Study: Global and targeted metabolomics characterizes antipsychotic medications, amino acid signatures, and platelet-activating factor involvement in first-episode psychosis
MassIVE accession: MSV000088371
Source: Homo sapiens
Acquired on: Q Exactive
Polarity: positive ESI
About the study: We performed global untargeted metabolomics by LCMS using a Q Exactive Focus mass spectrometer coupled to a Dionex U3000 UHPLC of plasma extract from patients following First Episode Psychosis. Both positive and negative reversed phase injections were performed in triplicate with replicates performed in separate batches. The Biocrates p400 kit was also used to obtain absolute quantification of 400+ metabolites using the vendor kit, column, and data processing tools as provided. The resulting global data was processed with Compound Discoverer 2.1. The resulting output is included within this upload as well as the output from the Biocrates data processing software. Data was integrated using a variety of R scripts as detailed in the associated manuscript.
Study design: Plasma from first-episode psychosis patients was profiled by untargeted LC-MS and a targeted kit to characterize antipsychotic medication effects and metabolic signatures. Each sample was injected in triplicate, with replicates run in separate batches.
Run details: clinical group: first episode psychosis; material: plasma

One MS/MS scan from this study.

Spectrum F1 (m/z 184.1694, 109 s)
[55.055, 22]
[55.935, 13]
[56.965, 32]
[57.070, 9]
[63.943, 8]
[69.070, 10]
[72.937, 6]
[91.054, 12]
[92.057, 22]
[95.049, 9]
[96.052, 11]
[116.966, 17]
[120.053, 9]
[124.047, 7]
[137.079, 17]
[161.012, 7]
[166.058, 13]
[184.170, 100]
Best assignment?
Best ion formula, uncertain: C11H22NO+.
